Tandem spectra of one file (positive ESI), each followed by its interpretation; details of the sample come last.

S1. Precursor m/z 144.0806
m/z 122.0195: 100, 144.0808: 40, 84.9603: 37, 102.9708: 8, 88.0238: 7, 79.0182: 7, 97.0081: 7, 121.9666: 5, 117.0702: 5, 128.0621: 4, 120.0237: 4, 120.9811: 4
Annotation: Ion formula probably C10H10N+. Possibly formed in the source. Much of the strong signal is not assigned to this ion. Retention 4.2 min.

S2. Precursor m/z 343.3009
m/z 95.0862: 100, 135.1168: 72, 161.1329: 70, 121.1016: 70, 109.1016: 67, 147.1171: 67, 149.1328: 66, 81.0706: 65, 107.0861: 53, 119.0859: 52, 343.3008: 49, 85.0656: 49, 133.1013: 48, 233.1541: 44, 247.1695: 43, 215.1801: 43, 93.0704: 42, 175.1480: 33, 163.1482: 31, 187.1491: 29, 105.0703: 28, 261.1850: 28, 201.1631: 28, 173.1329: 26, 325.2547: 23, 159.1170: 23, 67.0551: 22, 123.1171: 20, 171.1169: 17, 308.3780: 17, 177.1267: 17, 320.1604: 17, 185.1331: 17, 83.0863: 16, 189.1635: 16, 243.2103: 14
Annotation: Small ions: 173.1329 C13H17+, 171.1169 C13H15+, 163.1482 C12H19+, 161.1329 C12H17+, 159.1170 C12H15+, 149.1328 C11H17+, 147.1171 C11H15+, 135.1168 C10H15+, 133.1013 C10H13+, 123.1171 C9H15+, 121.1016 C9H13+, 119.0859 C9H11+, 109.1016 C8H13+, 107.0861 C8H11+, 105.0703 C8H9+, 95.0862 C7H11+, 93.0704 C7H9+. Retention 5.3 min.

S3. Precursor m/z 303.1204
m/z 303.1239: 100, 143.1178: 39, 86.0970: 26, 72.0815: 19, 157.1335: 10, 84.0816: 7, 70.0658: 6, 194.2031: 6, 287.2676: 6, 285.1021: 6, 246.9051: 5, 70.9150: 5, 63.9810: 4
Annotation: Small ions: 157.1335 C8H17N2O+, 143.1178 C7H15N2O+, 86.0970 C5H12N+, 70.0658 C4H8N+. Often a marker: 86.0970 (leucine or isoleucine immonium), 70.0658 (proline immonium); isomers are possible. Retention 2.1 min.

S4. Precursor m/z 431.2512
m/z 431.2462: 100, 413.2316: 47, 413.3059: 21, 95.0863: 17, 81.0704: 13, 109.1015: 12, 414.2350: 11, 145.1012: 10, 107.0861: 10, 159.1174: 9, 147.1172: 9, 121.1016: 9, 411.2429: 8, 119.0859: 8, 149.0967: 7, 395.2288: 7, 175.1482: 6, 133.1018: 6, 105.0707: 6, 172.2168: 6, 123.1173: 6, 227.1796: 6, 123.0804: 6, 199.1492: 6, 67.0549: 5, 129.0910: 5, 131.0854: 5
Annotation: Small ions: 159.1174 C12H15+, 149.0967 C10H13O+, 147.1172 C11H15+, 145.1012 C11H13+, 133.1018 C10H13+, 131.0854 C10H11+, 129.0910 C7H13O2+, 123.1173 C9H15+, 123.0804 C8H11O+, 121.1016 C9H13+, 119.0859 C9H11+, 109.1015 C8H13+, 107.0861 C8H11+, 81.0704 C6H9+. Retention 5.2 min.

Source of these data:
Source: Rattus norvegicus
Mass spectrometer: Q Exactive
Method: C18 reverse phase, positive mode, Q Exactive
Latitude and longitude as deposited: 42.06 N, 87.67 W
Extract: methanol-water methanol-water (1:1)
Material: feces
Treatment: prebiotic diet (GOS and polydextrose)
Time: time point 4
Sleep: sleep deprivation
Strain: Sprague Dawley
Dataset: ONR Primary - Stool and Plasma
